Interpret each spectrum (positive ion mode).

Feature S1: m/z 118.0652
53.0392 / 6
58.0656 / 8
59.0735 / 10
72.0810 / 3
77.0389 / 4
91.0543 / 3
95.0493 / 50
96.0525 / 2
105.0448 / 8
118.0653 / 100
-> Composition C8H8N+; not identified further. Elutes at 5.3 min.

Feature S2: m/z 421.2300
57.0705 / 8 <C4H9+>
71.0860 / 6 <C5H11+>
112.0731 / 5
146.9822 / 25 <C2H5NaO4P+>
184.0743 / 7
221.0549 / 6 <C6H15NaO5P+>
242.2850 / 25
321.1440 / 30 <C12H27NaO6P+ loss of C6H12O>
421.2338 / 100 <C18H39NaO7P+ (precursor)>
-> Tentatively Tri(butoxyethyl)phosphate, CCCCOCCOP(=O)(OCCOCCCC)OCCOCCCC (C18H39O7P, [M+Na]+). This scan alone may not settle the call. Estimated probability 0.70. Elutes at 5.3 min.
Ranked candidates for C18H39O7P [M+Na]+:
  0.70 Tri(butoxyethyl)phosphate, CCCCOCCOP(=O)(OCCOCCCC)OCCOCCCC
  0.05 tris[2-(2-methylpropoxy)ethyl] phosphate, CC(C)COCCOP(=O)(OCCOCC(C)C)OCCOCC(C)C
  0.03 tris(6-hydroxyhexyl) phosphate, O=P(OCCCCCCO)(OCCCCCCO)OCCCCCCO
  0.22 not listed

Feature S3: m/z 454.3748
57.0704 / 27 <C4H9+>
59.0497 / 10 <C3H7O+>
71.0858 / 25 <C5H11+>
85.1014 / 14 <C6H13+>
87.0443 / 11 <C4H7O2+>
89.0599 / 100 <C4H9O2+>
133.0862 / 52 <C6H13O3+>
177.1124 / 15 <C8H17O4+>
283.1740 / 20 <C12H27O7+ loss of C11H25N>
413.2661 / 4
437.3489 / 11 <C23H49O7+ loss of NH3>
-> [M+NH4]+ of C23H48O7; a weak lead is CCCCCCCCCCCOCCOCCOCCOCCOCCOCCO or something close to it. Likely class: Organooxygen compounds. Estimated probability 0.67. Elutes at 5.4 min.
Ranked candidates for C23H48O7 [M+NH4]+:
  0.67 CCCCCCCCCCCOCCOCCOCCOCCOCCOCCO
  0.33 not listed

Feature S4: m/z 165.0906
95.0491 / 4 <C6H7O+ loss of C4H6O>
105.0336 / 100 <C7H5O+ loss of C3H8O>
105.0699 / 4 <C8H9+ loss of C2H4O2>
119.0493 / 4 <C8H7O+ loss of C2H6O>
119.0855 / 5 <C9H11+ loss of CH2O2>
120.0808 / 9
123.0442 / 4 <C7H7O2+ loss of C3H6>
133.0649 / 80 <C9H9O+ loss of CH4O>
134.0682 / 4
137.0963 / 6 <C9H13O+ loss of CO>
147.0442 / 13
165.0911 / 7 <C10H13O2+ (precursor)>
-> C10H13O2+; most likely C10H12O2 as [M+H]+. No structure assigned. Estimated probability 0.82. Elutes at 5.3 min.

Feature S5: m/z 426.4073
125.1074 / 28 <C7H13N2+>
126.0915 / 56 <C7H12NO+>
143.1181 / 9 <C7H15N2O+>
185.1287 / 100 <C9H17N2O2+>
242.2845 / 13 <C16H36N+ loss of C9H16N2O2>
-> Ion formula probably C25H52N3O2+. This scan alone may not settle the call. Estimated probability 0.58. Elutes at 5.3 min.

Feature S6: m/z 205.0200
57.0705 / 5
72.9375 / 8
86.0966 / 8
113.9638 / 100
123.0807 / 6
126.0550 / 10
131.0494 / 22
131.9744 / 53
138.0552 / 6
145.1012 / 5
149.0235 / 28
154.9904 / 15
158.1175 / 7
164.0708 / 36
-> Reads as inorganic or metal-containing ion. This scan alone may not settle the call. Estimated probability 0.78. Elutes at 5.4 min.

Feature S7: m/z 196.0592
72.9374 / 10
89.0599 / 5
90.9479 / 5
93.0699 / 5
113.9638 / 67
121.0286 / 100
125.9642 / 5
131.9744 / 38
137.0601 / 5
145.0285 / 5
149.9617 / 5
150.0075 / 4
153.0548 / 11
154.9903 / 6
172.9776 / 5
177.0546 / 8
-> Composition C9H10NO4+; not identified further. Much of the strong signal is not assigned to this ion. Elutes at 5.3 min.

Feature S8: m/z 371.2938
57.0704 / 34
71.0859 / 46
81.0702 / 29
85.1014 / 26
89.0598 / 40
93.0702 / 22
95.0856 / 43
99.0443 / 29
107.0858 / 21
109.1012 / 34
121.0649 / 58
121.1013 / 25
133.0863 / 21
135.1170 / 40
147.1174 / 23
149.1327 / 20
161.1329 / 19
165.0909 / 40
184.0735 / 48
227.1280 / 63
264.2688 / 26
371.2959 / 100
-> Fragments with one fitting formula: 161.1329 C12H17+, 149.1327 C11H17+, 147.1174 C11H15+, 135.1170 C10H15+, 133.0863 C6H13O3+, 121.1013 C9H13+, 121.0649 C8H9O+, 109.1012 C8H13+, 107.0858 C8H11+, 99.0443 C5H7O2+, 95.0856 C7H11+, 93.0702 C7H9+, 89.0598 C4H9O2+, 85.1014 C6H13+, 81.0702 C6H9+, 71.0859 C5H11+, 57.0704 C4H9+. Formula: undetermined. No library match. Elutes at 5.4 min.

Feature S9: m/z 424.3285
57.0705 / 52 <C4H9+>
71.0859 / 54 <C5H11+>
73.0288 / 79 <C3H5O2+>
81.0701 / 4 <C6H9+>
83.0856 / 11 <C6H11+>
85.1014 / 58 <C6H13+>
89.0599 / 100 <C4H9O2+>
99.1169 / 4 <C7H15+>
133.0861 / 91 <C6H13O3+>
151.0966 / 5 <C6H15O4+>
177.1120 / 14 <C8H17O4+>
224.0298 / 24
239.1494 / 50 <C10H23O6+ loss of C11H23NO>
339.2684 / 5
371.2949 / 53
379.3055 / 40 <C20H43O6+ loss of CH3NO>
-> C21H46NO7+; most likely C21H42O7 as [M+NH4]+. No structure assigned. Estimated probability 0.81. Elutes at 5.4 min.
Ranked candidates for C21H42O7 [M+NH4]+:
  0.17 CCCCCCCCCCOCCOCCOCCOCCOCCOC=O (in silico)
  0.83 not listed

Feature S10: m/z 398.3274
99.0442 / 100 <C5H7O2+>
119.0857 / 17 <C9H11+>
120.0888 / 6
339.2521 / 6 <C20H35O4+ loss of C3H9N>
398.3271 / 23 <C23H44NO4+ (precursor)>
-> Ion formula probably C23H44NO4+. Estimated probability 0.71. Elutes at 5.3 min.

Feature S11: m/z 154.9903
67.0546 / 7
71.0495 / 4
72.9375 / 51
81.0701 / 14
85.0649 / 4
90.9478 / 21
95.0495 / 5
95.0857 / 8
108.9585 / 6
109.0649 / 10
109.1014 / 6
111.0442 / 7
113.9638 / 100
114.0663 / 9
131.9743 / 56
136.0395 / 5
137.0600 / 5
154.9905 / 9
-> Reads as inorganic or metal-containing ion. Estimated probability 0.80. Elutes at 5.4 min.

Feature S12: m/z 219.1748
57.0704 / 16 <C4H9+ loss of C11H14O>
84.0447 / 2
90.0551 / 1
91.0544 / 4 <C7H7+ loss of C8H16O>
102.0550 / 2
107.0858 / 1 <C8H11+ loss of C7H12O>
119.0857 / 2 <C9H11+ loss of C6H12O>
131.0858 / 1 <C10H11+ loss of C5H12O>
133.1012 / 1 <C10H13+ loss of C5H10O>
135.0805 / 1 <C9H11O+ loss of C6H12>
135.1166 / 1 <C10H15+ loss of C5H8O>
136.0758 / 2
145.1011 / 1 <C11H13+ loss of C4H10O>
159.1172 / 1 <C12H15+ loss of C3H8O>
163.1120 / 6 <C11H15O+ loss of C4H8>
177.1275 / 1 <C12H17O+ loss of C3H6>
189.0906 / 1
203.1446 / 3
219.1748 / 100 <C15H23O+ (precursor)>
-> C15H23O+; most likely C15H22O as [M+H]+. No structure assigned. Estimated probability 0.86. Elutes at 5.3 min.
Ranked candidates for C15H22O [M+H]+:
  0.20 3,5-Di-tert-butylbenzaldehyde, CC(C)(C)c1cc(C=O)cc(C(C)(C)C)c1
  0.80 not listed

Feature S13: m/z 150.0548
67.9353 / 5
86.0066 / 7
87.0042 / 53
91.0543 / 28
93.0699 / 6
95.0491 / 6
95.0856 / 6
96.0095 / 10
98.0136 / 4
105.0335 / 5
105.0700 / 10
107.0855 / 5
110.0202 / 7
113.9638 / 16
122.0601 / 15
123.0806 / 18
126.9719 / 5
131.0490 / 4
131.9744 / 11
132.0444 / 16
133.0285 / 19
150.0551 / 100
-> Composition C8H8NO2+; not identified further. Elutes at 5.3 min.

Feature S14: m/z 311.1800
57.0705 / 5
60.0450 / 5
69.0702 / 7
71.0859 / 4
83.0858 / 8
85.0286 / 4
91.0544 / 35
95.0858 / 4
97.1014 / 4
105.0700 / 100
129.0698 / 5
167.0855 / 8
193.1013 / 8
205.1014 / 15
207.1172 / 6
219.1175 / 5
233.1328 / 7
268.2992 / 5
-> Candidate ion formulas, none certain: C24H23+, score 0.73; C16H27N2O2S+, score 0.08. Assuming C24H23+: peaks explained: 233.1328 C18H17+, 219.1175 C17H15+, 207.1172 C16H15+, 205.1014 C16H13+, 193.1013 C15H13+, 167.0855 C13H11+, 129.0698 C10H9+, 105.0700 C8H9+, 97.1014 C7H13+, 95.0858 C7H11+, 91.0544 C7H7+, 83.0858 C6H11+, 71.0859 C5H11+, 69.0702 C5H9+, 57.0705 C4H9+. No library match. Elutes at 5.4 min.

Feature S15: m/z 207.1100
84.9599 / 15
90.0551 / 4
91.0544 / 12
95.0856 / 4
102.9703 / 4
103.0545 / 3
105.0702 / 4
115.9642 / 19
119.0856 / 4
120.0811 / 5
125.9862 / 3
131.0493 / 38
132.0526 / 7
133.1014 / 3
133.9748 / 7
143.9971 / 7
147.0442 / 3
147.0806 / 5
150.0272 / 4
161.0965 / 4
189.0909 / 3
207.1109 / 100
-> Ion formula probably C9H16N2NaO2+. Another ion of the same compound would help confirm this. Elutes at 5.3 min.

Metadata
Source: Homo sapiens
Mass spectrometer: Q Exactive
Method: C18 positive ESI, Q Exactive
Clinical group: healthy
Material: urine
Extract: methanol
Data set: Amerindians UrbanizationGradient
Repository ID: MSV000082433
